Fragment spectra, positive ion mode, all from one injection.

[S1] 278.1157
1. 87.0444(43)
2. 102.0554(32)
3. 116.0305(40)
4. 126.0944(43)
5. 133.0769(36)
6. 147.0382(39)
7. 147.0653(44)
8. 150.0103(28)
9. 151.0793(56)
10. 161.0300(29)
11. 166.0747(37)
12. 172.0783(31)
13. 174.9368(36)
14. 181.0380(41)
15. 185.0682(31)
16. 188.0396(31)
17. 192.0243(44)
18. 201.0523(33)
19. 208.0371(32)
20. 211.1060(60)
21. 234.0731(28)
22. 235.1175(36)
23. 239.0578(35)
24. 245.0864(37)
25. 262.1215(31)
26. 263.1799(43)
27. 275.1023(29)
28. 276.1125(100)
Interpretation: Fragments with one fitting formula: 147.0653 C6H11O4+, 102.0554 C4H8NO2+, 87.0444 C4H7O2+. Observed at 115 s.

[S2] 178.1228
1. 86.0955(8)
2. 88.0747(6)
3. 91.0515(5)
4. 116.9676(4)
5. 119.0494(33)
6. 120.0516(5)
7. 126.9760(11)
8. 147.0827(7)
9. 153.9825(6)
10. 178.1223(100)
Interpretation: Likely formula C11H15NO ([M+H]+, ion C11H16NO+). Observed at 107 s.

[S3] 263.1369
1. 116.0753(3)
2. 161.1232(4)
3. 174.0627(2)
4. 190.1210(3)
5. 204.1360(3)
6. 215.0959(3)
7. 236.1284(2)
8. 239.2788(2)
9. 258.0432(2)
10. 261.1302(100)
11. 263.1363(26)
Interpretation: Ion formula probably C12H20N2NaO3+. This ion alone may not settle the call. Observed at 115 s.

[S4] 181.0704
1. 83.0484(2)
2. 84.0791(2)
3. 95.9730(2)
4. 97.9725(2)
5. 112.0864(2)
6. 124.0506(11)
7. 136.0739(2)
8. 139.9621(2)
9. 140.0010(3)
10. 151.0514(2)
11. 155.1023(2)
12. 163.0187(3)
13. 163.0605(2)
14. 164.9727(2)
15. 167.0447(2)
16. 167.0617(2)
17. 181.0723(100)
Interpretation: Neutral losses: H2O to 163.0605. Fragments with one fitting formula: 124.0506 C5H6N3O+, 112.0864 C5H10N3+. Observed at 107 s.

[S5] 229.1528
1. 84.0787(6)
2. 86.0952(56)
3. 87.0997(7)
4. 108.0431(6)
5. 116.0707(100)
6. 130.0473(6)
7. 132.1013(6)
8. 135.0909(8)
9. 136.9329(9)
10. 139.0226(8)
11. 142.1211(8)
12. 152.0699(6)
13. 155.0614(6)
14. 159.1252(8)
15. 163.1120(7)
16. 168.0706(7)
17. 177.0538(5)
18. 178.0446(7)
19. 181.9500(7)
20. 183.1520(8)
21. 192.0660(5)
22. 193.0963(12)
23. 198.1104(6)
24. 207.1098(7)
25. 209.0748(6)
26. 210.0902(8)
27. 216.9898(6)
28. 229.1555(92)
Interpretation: Fragments with one fitting formula: 116.0707 C5H10NO2+. Observed at 112 s.

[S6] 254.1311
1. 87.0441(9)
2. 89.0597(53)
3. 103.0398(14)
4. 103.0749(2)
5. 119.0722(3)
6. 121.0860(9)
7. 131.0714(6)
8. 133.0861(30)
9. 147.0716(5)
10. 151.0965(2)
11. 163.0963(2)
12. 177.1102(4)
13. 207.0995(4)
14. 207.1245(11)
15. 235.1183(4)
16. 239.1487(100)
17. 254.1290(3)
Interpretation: No annotation. Observed at 115 s.

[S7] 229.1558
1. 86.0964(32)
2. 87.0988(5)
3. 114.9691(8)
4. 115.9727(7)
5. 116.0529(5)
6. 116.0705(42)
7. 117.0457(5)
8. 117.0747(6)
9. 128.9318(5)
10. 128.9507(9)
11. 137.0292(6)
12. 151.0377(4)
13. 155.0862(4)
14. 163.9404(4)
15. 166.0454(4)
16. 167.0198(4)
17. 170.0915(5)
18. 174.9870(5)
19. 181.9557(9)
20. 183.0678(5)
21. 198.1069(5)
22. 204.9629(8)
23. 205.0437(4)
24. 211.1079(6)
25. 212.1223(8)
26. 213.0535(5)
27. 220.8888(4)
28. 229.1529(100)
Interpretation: Fragments with one fitting formula: 116.0705 C5H10NO2+, 86.0964 C5H12N+. Commonly read as 86.0964 (leucine or isoleucine immonium), though other structures fit. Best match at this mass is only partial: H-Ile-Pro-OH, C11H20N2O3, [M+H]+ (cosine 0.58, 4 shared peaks). Observed at 113 s.

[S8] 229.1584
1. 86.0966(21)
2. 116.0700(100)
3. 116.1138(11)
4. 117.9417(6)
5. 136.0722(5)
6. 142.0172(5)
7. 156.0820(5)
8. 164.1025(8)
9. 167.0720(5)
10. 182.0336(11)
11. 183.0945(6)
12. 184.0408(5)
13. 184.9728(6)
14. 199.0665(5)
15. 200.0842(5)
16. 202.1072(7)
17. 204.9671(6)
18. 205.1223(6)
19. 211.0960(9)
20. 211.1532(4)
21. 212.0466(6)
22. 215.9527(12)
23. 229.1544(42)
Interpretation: Unassigned. Observed at 107 s.

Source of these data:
Organism or sample type: Homo sapiens
Acquired on: maXis impact HD
Preparation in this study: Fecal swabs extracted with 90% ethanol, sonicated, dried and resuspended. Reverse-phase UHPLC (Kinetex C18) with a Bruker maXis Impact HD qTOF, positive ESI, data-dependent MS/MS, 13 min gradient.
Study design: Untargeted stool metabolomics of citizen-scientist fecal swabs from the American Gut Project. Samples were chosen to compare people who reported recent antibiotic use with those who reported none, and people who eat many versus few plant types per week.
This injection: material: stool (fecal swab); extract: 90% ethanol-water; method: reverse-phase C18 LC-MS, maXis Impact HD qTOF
Study: American Gut Phase 1 - Metabolomics
